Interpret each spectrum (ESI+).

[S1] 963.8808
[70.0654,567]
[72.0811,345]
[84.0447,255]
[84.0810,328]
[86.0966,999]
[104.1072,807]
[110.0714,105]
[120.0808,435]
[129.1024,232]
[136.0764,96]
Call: Small ions: 136.0764 C8H10NO+, 129.1024 C6H13N2O+, 120.0808 C8H10N+, 110.0714 C5H8N3+, 104.1072 C5H14NO+, 86.0966 C5H12N+, 84.0810 C5H10N+, 84.0447 C4H6NO+, 72.0811 C4H10N+, 70.0654 C4H8N+. Possible markers: 120.0808 (phenylalanine immonium), 104.1072 (choline), 86.0966 (leucine or isoleucine immonium). RT 361 s.

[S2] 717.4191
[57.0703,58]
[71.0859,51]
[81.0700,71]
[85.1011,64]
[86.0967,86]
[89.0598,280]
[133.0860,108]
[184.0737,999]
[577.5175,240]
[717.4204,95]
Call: Small ions: 133.0860 C6H13O3+, 89.0598 C4H9O2+, 86.0967 C5H12N+, 85.1011 C6H13+, 81.0700 C6H9+, 71.0859 C5H11+, 57.0703 C4H9+. Possible markers: 89.0598 (polyethylene glycol unit). RT 464 s.

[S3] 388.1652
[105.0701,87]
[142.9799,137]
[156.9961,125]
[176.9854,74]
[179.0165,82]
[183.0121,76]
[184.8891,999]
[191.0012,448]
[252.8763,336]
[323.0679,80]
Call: Small ions: 105.0701 C8H9+. RT 465 s.

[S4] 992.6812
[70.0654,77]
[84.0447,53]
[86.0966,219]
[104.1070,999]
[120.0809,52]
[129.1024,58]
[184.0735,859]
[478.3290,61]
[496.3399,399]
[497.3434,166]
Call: Best ion formula, uncertain: C48H101N2O14P2+. The selected precursor is its M+1 isotope peak. (p = 0.88). RT 375 s.

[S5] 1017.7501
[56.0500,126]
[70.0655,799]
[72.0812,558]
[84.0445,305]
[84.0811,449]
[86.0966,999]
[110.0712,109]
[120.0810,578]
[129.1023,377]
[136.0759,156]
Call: Small ions: 136.0759 C8H10NO+, 129.1023 C6H13N2O+, 120.0810 C8H10N+, 110.0712 C5H8N3+, 86.0966 C5H12N+, 84.0811 C5H10N+, 84.0445 C4H6NO+, 72.0812 C4H10N+, 70.0655 C4H8N+, 56.0500 C3H6N+. Possible markers: 136.0759 (tyrosine immonium), 120.0810 (phenylalanine immonium), 86.0966 (leucine or isoleucine immonium). RT 352 s.

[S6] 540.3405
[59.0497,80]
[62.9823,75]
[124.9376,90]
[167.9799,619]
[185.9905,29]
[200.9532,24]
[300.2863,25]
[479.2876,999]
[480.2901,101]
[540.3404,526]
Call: Small ions: 59.0497 C3H7O+. Formula candidates: C29H47N3NaO5+ 0.09. RT 460 s.

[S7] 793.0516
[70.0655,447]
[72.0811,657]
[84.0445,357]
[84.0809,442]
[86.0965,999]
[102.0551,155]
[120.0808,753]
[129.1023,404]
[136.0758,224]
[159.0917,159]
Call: Small ions: 159.0917 C10H11N2+, 136.0758 C8H10NO+, 129.1023 C6H13N2O+, 120.0808 C8H10N+, 102.0551 C4H8NO2+, 86.0965 C5H12N+, 84.0809 C5H10N+, 84.0445 C4H6NO+, 72.0811 C4H10N+, 70.0655 C4H8N+. Possible markers: 159.0917 (tryptophan immonium), 136.0758 (tyrosine immonium), 120.0808 (phenylalanine immonium). RT 327 s.

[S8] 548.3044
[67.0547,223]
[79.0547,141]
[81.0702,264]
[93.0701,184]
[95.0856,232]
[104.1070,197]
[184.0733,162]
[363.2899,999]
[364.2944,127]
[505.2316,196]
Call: Small ions: 104.1070 C5H14NO+, 95.0856 C7H11+, 93.0701 C7H9+, 81.0702 C6H9+, 79.0547 C6H7+, 67.0547 C5H7+. Possible markers: 104.1070 (choline). Formula candidates: C26H46NO11+ 0.11. RT 365 s.
